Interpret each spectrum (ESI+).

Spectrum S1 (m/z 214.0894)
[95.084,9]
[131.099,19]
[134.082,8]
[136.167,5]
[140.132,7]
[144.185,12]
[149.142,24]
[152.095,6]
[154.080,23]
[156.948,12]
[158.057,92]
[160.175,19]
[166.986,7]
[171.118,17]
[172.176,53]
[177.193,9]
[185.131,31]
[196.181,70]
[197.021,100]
Unknown. RT 72 s.

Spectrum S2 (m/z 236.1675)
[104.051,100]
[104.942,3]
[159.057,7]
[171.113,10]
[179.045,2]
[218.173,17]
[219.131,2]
Fragments with one fitting formula: 104.051 C7H6N+. Formula candidates: C11H26NO2S+ (40% of fragment height). RT 75 s.

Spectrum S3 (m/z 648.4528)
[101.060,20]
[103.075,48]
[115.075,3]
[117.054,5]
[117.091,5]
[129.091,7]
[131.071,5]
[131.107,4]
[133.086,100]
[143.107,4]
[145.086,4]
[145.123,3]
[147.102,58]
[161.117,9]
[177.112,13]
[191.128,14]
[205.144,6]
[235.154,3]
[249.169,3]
Likely formula C30H62O13 ([M+NH4]+, ion C30H66NO13+). Class: Organooxygen compounds. (p = 0.83). RT 168 s.
Annotated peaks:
101.060 = C5H9O2+
103.075 = C5H11O2+
117.054 = C5H9O3+
117.091 = C6H13O2+
129.091 = C7H13O2+
131.071 = C6H11O3+
133.086 = C6H13O3+
147.102 = C7H15O3+
161.117 = C8H17O3+
177.112 = C8H17O4+
191.128 = C9H19O4+
205.144 = C10H21O4+

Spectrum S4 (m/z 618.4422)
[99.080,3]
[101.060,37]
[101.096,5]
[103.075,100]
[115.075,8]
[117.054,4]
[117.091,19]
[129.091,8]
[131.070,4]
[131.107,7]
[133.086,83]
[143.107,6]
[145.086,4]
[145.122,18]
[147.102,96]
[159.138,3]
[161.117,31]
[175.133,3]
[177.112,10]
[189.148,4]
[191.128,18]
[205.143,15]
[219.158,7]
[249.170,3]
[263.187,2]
Likely formula C29H60O12 ([M+NH4]+, ion C29H64NO12+). (p = 0.77). RT 180 s.
Annotated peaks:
101.060 = C5H9O2+
101.096 = C6H13O+
103.075 = C5H11O2+
115.075 = C6H11O2+
117.054 = C5H9O3+
117.091 = C6H13O2+
129.091 = C7H13O2+
131.107 = C7H15O2+
133.086 = C6H13O3+
143.107 = C8H15O2+
145.086 = C7H13O3+
145.122 = C8H17O2+
147.102 = C7H15O3+
161.117 = C8H17O3+
177.112 = C8H17O4+
189.148 = C10H21O3+
191.128 = C9H19O4+
205.143 = C10H21O4+
219.158 = C11H23O4+

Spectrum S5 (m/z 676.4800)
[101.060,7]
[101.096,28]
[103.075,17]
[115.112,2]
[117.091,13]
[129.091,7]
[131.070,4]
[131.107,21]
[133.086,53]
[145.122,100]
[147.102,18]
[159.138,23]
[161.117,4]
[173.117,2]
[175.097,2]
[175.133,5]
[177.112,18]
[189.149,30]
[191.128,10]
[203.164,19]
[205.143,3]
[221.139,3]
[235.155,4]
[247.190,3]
Likely formula C32H66O13 ([M+NH4]+, ion C32H70NO13+). This scan alone may not settle the call. (p = 0.71). RT 201 s.
Annotated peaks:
101.060 = C5H9O2+
101.096 = C6H13O+
103.075 = C5H11O2+
117.091 = C6H13O2+
129.091 = C7H13O2+
131.107 = C7H15O2+
133.086 = C6H13O3+
145.122 = C8H17O2+
147.102 = C7H15O3+
159.138 = C9H19O2+
161.117 = C8H17O3+
175.133 = C9H19O3+
177.112 = C8H17O4+
189.149 = C10H21O3+
191.128 = C9H19O4+
203.164 = C11H23O3+

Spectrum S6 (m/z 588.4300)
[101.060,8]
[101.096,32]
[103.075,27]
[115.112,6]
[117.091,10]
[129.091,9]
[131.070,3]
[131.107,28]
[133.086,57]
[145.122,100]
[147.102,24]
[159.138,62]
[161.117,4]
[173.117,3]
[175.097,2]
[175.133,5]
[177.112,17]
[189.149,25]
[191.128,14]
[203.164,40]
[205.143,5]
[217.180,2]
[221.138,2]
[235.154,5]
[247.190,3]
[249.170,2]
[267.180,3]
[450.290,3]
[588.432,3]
Formula candidates: C35H58NO6+ (100% of fragment height); C32H62NO6S+ (100% of fragment height). RT 212 s.

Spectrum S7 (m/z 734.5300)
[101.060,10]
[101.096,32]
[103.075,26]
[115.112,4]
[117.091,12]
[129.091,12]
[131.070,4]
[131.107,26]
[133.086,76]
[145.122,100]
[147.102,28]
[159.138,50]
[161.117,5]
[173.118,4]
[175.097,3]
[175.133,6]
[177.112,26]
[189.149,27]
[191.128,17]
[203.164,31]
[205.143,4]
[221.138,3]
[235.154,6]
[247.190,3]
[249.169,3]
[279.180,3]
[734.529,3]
Formula candidates: C39H77NO9P+ (100% of fragment height). RT 213 s.

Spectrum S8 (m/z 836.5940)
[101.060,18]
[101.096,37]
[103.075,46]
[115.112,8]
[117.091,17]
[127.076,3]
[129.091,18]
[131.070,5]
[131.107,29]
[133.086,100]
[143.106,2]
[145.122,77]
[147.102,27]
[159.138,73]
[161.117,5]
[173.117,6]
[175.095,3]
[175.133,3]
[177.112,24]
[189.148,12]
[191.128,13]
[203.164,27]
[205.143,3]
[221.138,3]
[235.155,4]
Likely formula C40H82O16 ([M+NH4]+, ion C40H86NO16+). (p = 0.76). RT 222 s.
Annotated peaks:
101.060 = C5H9O2+
101.096 = C6H13O+
103.075 = C5H11O2+
115.112 = C7H15O+
117.091 = C6H13O2+
129.091 = C7H13O2+
131.070 = C6H11O3+
131.107 = C7H15O2+
133.086 = C6H13O3+
145.122 = C8H17O2+
147.102 = C7H15O3+
159.138 = C9H19O2+
161.117 = C8H17O3+
173.117 = C9H17O3+
177.112 = C8H17O4+
189.148 = C10H21O3+
191.128 = C9H19O4+
203.164 = C11H23O3+
235.155 = C11H23O5+

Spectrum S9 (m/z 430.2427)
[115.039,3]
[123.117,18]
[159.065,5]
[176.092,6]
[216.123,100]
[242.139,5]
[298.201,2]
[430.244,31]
[M+H]+ of C21H35NO8, probably COC(=O)CCC(=O)OCCN1C(C)(C)CC(OC(=O)CCC(=O)OC)CC1(C)C. Class: Carboxylic acids and derivatives. (p = 0.77). RT 235 s.
Annotated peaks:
123.117 = C9H15+
159.065 = C7H11O4+
176.092 = C7H14NO4+
216.123 = C10H18NO4+
242.139 = C12H20NO4+ loss of C9H16O4
430.244 = precursor
Chance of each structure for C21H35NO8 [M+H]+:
COC(=O)CCC(=O)OCCN1C(C)(C)CC(OC(=O)CCC(=O)OC)CC1(C)C (77%)
none of these (23%)

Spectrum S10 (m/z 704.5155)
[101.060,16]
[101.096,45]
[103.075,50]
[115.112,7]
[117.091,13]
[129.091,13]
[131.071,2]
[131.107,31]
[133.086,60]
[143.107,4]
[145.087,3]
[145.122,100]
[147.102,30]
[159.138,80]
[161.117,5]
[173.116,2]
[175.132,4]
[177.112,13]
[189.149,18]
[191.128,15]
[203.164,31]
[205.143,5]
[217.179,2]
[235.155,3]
Formula candidates: C41H70NO8+ (100% of fragment height). RT 240 s.

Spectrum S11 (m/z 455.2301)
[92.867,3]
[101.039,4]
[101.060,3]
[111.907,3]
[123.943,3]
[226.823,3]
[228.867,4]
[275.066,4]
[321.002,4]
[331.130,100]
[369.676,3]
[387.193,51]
Formula candidates: C24H31N4O5+ (65% of fragment height). RT 281 s.

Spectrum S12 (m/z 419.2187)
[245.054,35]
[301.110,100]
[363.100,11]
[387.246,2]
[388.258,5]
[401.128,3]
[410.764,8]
Formula candidates: C22H31N2O6+ (56% of fragment height). RT 282 s.

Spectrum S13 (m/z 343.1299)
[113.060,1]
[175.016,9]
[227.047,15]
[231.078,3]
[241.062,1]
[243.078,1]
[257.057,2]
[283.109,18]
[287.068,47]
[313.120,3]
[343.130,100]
Precursor loses C4H8 to 287.068, C2H4O2 to 283.109. Formula candidates: C18H19N2O5+ (100% of fragment height); C16H24O6P+ (100% of fragment height). RT 319 s.

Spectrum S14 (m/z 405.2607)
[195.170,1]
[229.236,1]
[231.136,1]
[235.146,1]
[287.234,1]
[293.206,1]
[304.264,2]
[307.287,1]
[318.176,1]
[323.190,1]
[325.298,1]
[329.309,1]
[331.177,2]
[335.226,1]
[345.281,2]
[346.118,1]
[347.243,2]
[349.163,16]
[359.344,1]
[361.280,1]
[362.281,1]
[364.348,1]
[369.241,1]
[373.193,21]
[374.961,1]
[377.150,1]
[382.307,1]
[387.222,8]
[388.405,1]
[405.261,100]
Ion formula C22H38NaO5+; adduct and structure open. Another ion of the same compound would help confirm this. RT 381 s.

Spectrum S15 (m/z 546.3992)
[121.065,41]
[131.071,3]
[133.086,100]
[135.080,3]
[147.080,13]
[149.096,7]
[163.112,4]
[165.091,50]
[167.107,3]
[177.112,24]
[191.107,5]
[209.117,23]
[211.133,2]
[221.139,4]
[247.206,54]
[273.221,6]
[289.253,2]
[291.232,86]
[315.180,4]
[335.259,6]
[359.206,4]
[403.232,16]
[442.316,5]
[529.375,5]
[M+NH4]+ of C29H52O8; a weak lead is CCCCCCCCCc1ccc(OCCOCCOCCOCCOCCOCCOCCO)cc1 or something close to it. (p = 0.51). RT 405 s.
Annotated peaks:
121.065 = C8H9O+
147.080 = C10H11O+
149.096 = C10H13O+
165.091 = C10H13O2+
191.107 = C12H15O2+
209.117 = C12H17O3+
247.206 = C17H27O+
273.221 = C19H29O+
291.232 = C19H31O2+
315.180 = C16H27O6+
403.232 = C20H35O8+ loss of C9H21N
442.316 = C24H44NO6+ loss of C5H12O2
529.375 = C29H53O8+ loss of NH3
Chance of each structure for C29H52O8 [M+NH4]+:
CCCCCCCCCc1ccc(OCCOCCOCCOCCOCCOCCOCCO)cc1 (21%)
CCCCCCC(C)(C)c1ccc(OCCOCCOCCOCCOCCOCCOCCO)cc1 (17%)
none of these (62%)

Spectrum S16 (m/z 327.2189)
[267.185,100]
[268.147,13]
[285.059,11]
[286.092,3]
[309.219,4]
Precursor loses C3H9N to 268.147. Formula candidates: C19H27N4O+ (57% of fragment height). RT 448 s.

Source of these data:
MS platform: LTQ Velos ETD
This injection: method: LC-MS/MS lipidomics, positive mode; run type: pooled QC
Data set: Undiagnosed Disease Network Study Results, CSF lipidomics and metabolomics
